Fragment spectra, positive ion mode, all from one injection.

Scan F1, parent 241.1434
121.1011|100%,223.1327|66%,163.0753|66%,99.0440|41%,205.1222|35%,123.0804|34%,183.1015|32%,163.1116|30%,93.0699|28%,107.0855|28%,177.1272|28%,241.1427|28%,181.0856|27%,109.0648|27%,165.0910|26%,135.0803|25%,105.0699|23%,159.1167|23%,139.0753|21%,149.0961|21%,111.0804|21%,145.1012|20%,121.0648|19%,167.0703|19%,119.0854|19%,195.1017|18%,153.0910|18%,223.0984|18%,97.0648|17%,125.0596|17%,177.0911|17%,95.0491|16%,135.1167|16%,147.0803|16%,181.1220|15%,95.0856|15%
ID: The ion is C13H21O4+. A better scan would help confirm this. Confidence 0.98. Elutes at 5.2 min.
Peak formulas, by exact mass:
- 241.1427 C13H21O4+ precursor
- 223.1327 C13H19O3+ (H2O lost)
- 205.1222 C13H17O2+ (2 H2O lost)
- 195.1017 C11H15O3+ (C2H6O lost)
- 183.1015 C10H15O3+ (C3H6O lost)
- 181.1220 C11H17O2+ (C2H4O2 lost)
- 181.0856 C10H13O3+ (C3H8O lost)
- 177.1272 C12H17O+ (CH2O2 + H2O lost)
- 177.0911 C11H13O2+ (C2H8O2 lost)
- 167.0703 C9H11O3+ (C4H10O lost)
- 165.0910 C10H13O2+ (C3H8O2 lost)
- 163.1116 C11H15O+ (C2H6O3 lost)
- 163.0753 C10H11O2+ (C3H10O2 lost)
- 159.1167 C12H15+ (CH6O4 lost)
- 153.0910 C9H13O2+ (C4H8O2 lost)
- 149.0961 C10H13O+ (C3H8O3 lost)
- 147.0803 C10H11O+ (C3H10O3 lost)
- 145.1012 C11H13+ (C2H8O4 lost)
- 139.0753 C8H11O2+
- 135.1167 C10H15+
- 135.0803 C9H11O+
- 125.0596 C7H9O2+
- 121.0648 C8H9O+
- 119.0854 C9H11+
- 111.0804 C7H11O+
- 109.0648 C7H9O+
- 107.0855 C8H11+
- 105.0699 C8H9+
- 99.0440 C5H7O2+
- 97.0648 C6H9O+
- 95.0856 C7H11+
- 95.0491 C6H7O+
- 93.0699 C7H9+

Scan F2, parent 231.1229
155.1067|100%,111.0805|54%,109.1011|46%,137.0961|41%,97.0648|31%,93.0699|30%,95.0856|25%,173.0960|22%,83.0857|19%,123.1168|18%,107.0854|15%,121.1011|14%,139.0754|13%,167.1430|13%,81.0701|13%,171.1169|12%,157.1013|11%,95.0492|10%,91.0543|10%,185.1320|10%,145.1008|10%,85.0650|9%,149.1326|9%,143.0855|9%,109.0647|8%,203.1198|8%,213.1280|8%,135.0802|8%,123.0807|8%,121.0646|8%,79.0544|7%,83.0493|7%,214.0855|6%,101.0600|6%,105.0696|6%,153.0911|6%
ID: Ion formula probably C11H19O5+. Confidence 0.56. Elutes at 5.9 min.
Peak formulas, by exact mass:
- 155.1067 C9H15O2+ (C2H4O3 lost)
- 153.0911 C9H13O2+ (C2H6O3 lost)
- 139.0754 C8H11O2+ (C3H8O3 lost)
- 137.0961 C9H13O+ (C2H6O4 lost)
- 135.0802 C9H11O+ (C2H8O4 lost)
- 123.1168 C9H15+
- 121.0646 C8H9O+
- 111.0805 C7H11O+
- 109.1011 C8H13+
- 109.0647 C7H9O+
- 107.0854 C8H11+
- 105.0696 C8H9+
- 101.0600 C5H9O2+
- 97.0648 C6H9O+
- 95.0856 C7H11+
- 95.0492 C6H7O+
- 93.0699 C7H9+
- 91.0543 C7H7+
- 85.0650 C5H9O+
- 83.0857 C6H11+
- 83.0493 C5H7O+
- 81.0701 C6H9+
- 79.0544 C6H7+

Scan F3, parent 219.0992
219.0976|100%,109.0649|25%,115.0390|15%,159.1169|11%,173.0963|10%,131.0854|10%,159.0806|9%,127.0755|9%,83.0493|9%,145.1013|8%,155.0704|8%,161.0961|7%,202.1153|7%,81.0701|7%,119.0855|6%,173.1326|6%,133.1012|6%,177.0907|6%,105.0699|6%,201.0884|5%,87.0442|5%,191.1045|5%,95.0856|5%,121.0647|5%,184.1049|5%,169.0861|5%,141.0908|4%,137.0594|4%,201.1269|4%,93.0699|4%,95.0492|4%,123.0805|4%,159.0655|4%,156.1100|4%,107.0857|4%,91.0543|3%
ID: Losses from the precursor: H2O to 201.0884, CO to 191.1045. Low-mass fragments fit 169.0861 C9H13O3+, 159.0655 C7H11O4+, 155.0704 C8H11O3+, 141.0908 C8H13O2+, 133.1012 C10H13+, 127.0755 C7H11O2+, 121.0647 C8H9O+, 119.0855 C9H11+, 115.0390 C5H7O3+, 109.0649 C7H9O+, 107.0857 C8H11+, 105.0699 C8H9+, 95.0856 C7H11+, 95.0492 C6H7O+, 93.0699 C7H9+, 91.0543 C7H7+, 87.0442 C4H7O2+, 83.0493 C5H7O+, 81.0701 C6H9+. Elutes at 5.0 min.

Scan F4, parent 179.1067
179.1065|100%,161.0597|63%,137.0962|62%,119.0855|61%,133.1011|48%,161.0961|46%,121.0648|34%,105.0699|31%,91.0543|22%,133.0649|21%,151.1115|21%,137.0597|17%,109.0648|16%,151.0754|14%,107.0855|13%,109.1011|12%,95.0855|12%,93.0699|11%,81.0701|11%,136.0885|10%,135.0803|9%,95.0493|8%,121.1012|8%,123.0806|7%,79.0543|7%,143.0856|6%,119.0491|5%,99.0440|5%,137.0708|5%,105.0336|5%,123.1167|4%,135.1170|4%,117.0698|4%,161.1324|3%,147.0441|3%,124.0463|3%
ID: Ion C11H15O2+, likely [M+H]+ of C11H14O2; structure open. Confidence 0.76. Elutes at 5.6 min.
Peak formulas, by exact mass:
- 179.1065 C11H15O2+ precursor
- 161.0961 C11H13O+ (H2O lost)
- 151.1115 C10H15O+ (CO lost)
- 151.0754 C9H11O2+ (C2H4 lost)
- 143.0856 C11H11+ (2 H2O lost)
- 137.0962 C9H13O+ (C2H2O lost)
- 137.0597 C8H9O2+ (C3H6 lost)
- 136.0885 C9H12O+•
- 135.1170 C10H15+ (CO2 lost)
- 135.0803 C9H11O+ (C2H4O lost)
- 133.1011 C10H13+ (CH2O2 lost)
- 133.0649 C9H9O+ (C2H6O lost)
- 123.1167 C9H15+ (C2O2 lost)
- 121.0648 C8H9O+ (C3H6O lost)
- 119.0855 C9H11+ (C2H4O2 lost)
- 119.0491 C8H7O+ (C3H8O lost)
- 117.0698 C9H9+ (C2H6O2 lost)
- 109.1011 C8H13+ (C3H2O2 lost)
- 109.0648 C7H9O+ (C4H6O lost)
- 107.0855 C8H11+ (C3H4O2 lost)
- 105.0699 C8H9+ (C3H6O2 lost)
- 105.0336 C7H5O+ (C4H10O lost)
- 99.0440 C5H7O2+ (C6H8 lost)
- 95.0855 C7H11+ (C4H4O2 lost)
- 95.0493 C6H7O+ (C5H8O lost)
- 93.0699 C7H9+ (C4H6O2 lost)
- 91.0543 C7H7+ (C4H8O2 lost)
- 81.0701 C6H9+ (C5H6O2 lost)
- 79.0543 C6H7+
Chance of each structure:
- Loliolide, CC1(C)CC(O)CC2(C)OC(=O)C=C12 as [M+H-H2O]+ 0.19
- 4a,7-dimethyl-6,8a-dihydro-5H-chromen-2-one, CC1=CC2OC(=O)C=CC2(C)CC1 as [M+H]+ 0.04
- other 0.77

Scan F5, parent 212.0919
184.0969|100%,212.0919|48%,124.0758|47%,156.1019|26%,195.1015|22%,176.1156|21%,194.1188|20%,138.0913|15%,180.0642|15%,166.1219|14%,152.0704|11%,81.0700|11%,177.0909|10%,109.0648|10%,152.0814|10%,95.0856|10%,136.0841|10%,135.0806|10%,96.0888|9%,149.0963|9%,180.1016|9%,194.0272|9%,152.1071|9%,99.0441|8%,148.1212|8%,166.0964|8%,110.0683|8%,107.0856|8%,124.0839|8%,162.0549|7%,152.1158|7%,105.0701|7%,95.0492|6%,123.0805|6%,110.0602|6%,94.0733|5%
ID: Ion formula probably C10H14NO4+. This spectrum alone may not be enough to confirm it. Confidence 0.84. Elutes at 4.8 min.
Peak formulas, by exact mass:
- 212.0919 C10H14NO4+ precursor
- 184.0969 C9H14NO3+ (CO lost)
- 162.0549 C9H8NO2+ (CH6O2 lost)
- 156.1019 C8H14NO2+ (C2O2 lost)
- 152.0704 C8H10NO2+ (C2H4O2 lost)
- 138.0913 C8H12NO+ (C2H2O3 lost)
- 135.0806 C9H11O+ (CH3NO3 lost)
- 124.0758 C7H10NO+ (C3H4O3 lost)
- 110.0602 C6H8NO+
- 109.0648 C7H9O+
- 107.0856 C8H11+
- 105.0701 C8H9+
- 99.0441 C5H7O2+
- 95.0856 C7H11+
- 95.0492 C6H7O+
- 81.0700 C6H9+

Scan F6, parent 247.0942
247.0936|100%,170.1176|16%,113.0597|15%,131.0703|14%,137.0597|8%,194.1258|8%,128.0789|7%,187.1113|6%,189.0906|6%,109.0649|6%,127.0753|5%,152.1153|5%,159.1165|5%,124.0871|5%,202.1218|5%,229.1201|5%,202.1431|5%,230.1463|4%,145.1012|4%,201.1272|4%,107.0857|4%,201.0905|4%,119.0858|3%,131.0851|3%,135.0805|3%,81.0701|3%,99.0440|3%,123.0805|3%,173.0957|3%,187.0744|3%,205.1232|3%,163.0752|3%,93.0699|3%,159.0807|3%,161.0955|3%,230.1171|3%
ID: The ion is C12H16NaO4+. This ion alone may not settle the call. Confidence 0.98. Elutes at 5.6 min.
Peak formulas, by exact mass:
- 247.0936 C12H16NaO4+ precursor
- 189.0906 C12H13O2+ (H3NaO2 lost)
- 187.0744 C12H11O2+ (H5NaO2 lost)
- 173.0957 C12H13O+ (H3NaO3 lost)
- 163.0752 C10H11O2+ (C2H5NaO2 lost)
- 161.0955 C11H13O+ (CH3NaO3 lost)
- 159.0807 C11H11O+ (CH5NaO3 lost)
- 145.1012 C11H13+
- 137.0597 C8H9O2+
- 135.0805 C9H11O+
- 131.0851 C10H11+
- 131.0703 C6H11O3+
- 127.0753 C7H11O2+
- 119.0858 C9H11+
- 113.0597 C6H9O2+
- 109.0649 C7H9O+
- 107.0857 C8H11+
- 99.0440 C5H7O2+
- 93.0699 C7H9+
- 81.0701 C6H9+

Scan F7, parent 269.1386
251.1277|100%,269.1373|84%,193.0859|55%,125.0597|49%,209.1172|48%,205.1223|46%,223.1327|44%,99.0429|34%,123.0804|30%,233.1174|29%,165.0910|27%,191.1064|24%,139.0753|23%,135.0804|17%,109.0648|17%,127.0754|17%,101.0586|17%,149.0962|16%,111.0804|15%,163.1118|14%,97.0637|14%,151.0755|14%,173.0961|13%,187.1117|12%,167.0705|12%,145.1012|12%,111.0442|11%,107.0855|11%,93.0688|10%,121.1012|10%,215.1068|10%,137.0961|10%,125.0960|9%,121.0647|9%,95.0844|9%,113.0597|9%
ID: The ion is C14H21O5+. A better scan would help confirm this. Confidence 0.97. Elutes at 5.6 min.
Peak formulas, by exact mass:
- 269.1373 C14H21O5+ precursor
- 251.1277 C14H19O4+ (H2O lost)
- 233.1174 C14H17O3+ (2 H2O lost)
- 223.1327 C13H19O3+ (CH2O2 lost)
- 215.1068 C14H15O2+ (3 H2O lost)
- 209.1172 C12H17O3+ (C2H4O2 lost)
- 205.1223 C13H17O2+ (CH2O2 + H2O lost)
- 193.0859 C11H13O3+ (C3H8O2 lost)
- 191.1064 C12H15O2+ (C2H6O3 lost)
- 187.1117 C13H15O+ (CH6O4 lost)
- 173.0961 C12H13O+ (C2H8O4 lost)
- 167.0705 C9H11O3+
- 165.0910 C10H13O2+
- 163.1118 C11H15O+
- 151.0755 C9H11O2+
- 149.0962 C10H13O+
- 145.1012 C11H13+
- 139.0753 C8H11O2+
- 137.0961 C9H13O+
- 135.0804 C9H11O+
- 127.0754 C7H11O2+
- 125.0960 C8H13O+
- 125.0597 C7H9O2+
- 121.0647 C8H9O+
- 113.0597 C6H9O2+
- 111.0804 C7H11O+
- 111.0442 C6H7O2+
- 109.0648 C7H9O+
- 107.0855 C8H11+

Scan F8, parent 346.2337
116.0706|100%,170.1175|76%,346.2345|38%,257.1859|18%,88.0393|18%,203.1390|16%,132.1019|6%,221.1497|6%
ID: Ion formula probably C16H32N3O5+. Confidence 0.52. Elutes at 5.0 min.
Peak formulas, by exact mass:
- 346.2345 C16H32N3O5+ precursor
- 257.1859 C13H25N2O3+ (C3H7NO2 lost)
- 221.1497 C9H21N2O4+
- 203.1390 C9H19N2O3+
- 170.1175 C9H16NO2+
- 132.1019 C6H14NO2+
- 116.0706 C5H10NO2+
- 88.0393 C3H6NO2+

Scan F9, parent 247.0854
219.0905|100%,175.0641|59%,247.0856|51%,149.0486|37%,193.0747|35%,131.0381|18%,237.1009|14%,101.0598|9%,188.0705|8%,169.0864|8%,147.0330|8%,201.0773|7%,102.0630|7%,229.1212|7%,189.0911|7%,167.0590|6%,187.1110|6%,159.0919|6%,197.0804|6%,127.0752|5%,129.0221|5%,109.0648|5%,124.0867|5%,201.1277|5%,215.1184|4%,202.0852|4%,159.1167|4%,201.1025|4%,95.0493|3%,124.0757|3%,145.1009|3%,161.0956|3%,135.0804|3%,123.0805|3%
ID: Probably not a sample metabolite as such: calcium adduct ion, CaC9H19O5+. Confidence 0.63. Elutes at 4.9 min.

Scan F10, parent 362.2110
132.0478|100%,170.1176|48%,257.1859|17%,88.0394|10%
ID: Formula candidates: C16H32N3O4S+ (96% of fragment height). If right, neutral C16H31N3O4S, [M+H]+. Assuming C16H32N3O4S+: main product ions: 257.1859 C13H25N2O3+, 170.1176 C9H16NO2+, 132.0478 C5H10NOS+, 88.0394 C3H6NO2+. Elutes at 5.9 min.

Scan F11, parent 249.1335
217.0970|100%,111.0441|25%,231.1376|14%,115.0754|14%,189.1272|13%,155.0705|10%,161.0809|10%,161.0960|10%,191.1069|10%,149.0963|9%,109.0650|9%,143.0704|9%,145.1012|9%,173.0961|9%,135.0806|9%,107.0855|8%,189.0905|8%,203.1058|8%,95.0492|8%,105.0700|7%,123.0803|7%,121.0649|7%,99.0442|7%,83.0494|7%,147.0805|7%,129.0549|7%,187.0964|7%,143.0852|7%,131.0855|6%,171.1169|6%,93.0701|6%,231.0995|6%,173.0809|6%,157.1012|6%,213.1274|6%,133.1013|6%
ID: The ion is C11H21O6+. A better scan would help confirm this. Elutes at 4.9 min.

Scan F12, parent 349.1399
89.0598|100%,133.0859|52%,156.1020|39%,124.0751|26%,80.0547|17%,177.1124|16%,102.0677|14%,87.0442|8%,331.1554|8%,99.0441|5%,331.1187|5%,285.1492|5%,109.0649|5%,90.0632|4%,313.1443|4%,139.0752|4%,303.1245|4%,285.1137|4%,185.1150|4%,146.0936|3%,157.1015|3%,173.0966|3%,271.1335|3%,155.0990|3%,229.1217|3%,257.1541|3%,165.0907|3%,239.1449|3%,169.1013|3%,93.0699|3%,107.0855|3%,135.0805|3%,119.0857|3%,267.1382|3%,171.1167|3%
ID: Formula candidates: C17H21N2O6+ (62% of fragment height). If right, neutral C17H20N2O6, [M+H]+. Assuming C17H21N2O6+: fragments: 156.1020 C8H14NO2+, 133.0859 C6H13O3+, 124.0751 C7H10NO+, 109.0649 C7H9O+, 99.0441 C5H7O2+, 89.0598 C4H9O2+, 87.0442 C4H7O2+. Elutes at 4.9 min.

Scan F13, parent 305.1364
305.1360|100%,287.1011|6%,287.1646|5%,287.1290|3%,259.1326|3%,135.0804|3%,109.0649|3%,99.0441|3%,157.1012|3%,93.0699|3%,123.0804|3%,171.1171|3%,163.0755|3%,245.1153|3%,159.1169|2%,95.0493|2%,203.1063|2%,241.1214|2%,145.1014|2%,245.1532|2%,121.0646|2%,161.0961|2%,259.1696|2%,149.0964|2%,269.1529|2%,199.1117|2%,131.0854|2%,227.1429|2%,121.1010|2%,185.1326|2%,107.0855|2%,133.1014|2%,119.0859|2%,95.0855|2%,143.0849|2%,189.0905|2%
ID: Ion formula probably C15H22NaO5+. Confidence 0.87. Elutes at 5.9 min.
Peak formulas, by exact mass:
- 305.1360 C15H22NaO5+ precursor
- 245.1153 C13H18NaO3+ (C2H4O2 lost)
- 203.1063 C13H15O2+
- 199.1117 C14H15O+
- 189.0905 C12H13O2+
- 185.1326 C14H17+
- 171.1171 C13H15+
- 163.0755 C10H11O2+
- 161.0961 C11H13O+
- 159.1169 C12H15+
- 157.1012 C12H13+
- 149.0964 C10H13O+
- 145.1014 C11H13+
- 143.0849 C11H11+
- 135.0804 C9H11O+
- 133.1014 C10H13+
- 131.0854 C10H11+
- 121.0646 C8H9O+
- 119.0859 C9H11+
- 109.0649 C7H9O+
- 107.0855 C8H11+
- 99.0441 C5H7O2+
- 95.0855 C7H11+
- 95.0493 C6H7O+
- 93.0699 C7H9+
Chance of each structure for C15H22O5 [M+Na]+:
- artemisinin, CC1CCC2C(C)C(=O)OC3OC4(C)CCC1C32OO4 0.09
- Artemisinin G, CC(=O)OC1OC(=O)C(C)C2CCC(C)C3CCOC132 0.03
- other 0.88

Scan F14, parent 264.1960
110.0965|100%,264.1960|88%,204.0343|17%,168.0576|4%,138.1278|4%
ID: Ion formula probably C16H26NO2+. Confidence 0.64. Elutes at 4.7 min.
Peak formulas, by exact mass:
- 264.1960 C16H26NO2+ precursor
- 110.0965 C7H12N+

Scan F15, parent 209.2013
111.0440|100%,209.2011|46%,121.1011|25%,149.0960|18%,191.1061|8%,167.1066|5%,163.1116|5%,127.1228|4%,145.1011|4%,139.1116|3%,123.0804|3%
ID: Ion formula probably C13H25N2+. This spectrum alone may not be enough to confirm it. Much of the strong signal is not assigned to this ion. Elutes at 6.0 min.

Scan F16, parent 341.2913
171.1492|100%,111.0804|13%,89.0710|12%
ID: The ion at 171.1492 would be the monomer if this is a proton-bound dimer. Formula candidates: C18H37N4O2+ (90% of fragment height). Low-mass fragments fit 171.1492 C9H19N2O+, 111.0804 C7H11O+, 89.0710 C3H9N2O+. Elutes at 5.6 min.

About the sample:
Source given for the study: environmental samples
Acquired on: Q Exactive
Preparation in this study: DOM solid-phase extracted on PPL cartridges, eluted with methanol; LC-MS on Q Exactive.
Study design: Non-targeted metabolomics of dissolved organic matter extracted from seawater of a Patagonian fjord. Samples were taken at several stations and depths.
Setting: water depth 12 m
Extract: PPL solid-phase extraction, methanol
Material: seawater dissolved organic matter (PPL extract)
Dataset: DOM - Patagonia Fjord
MassIVE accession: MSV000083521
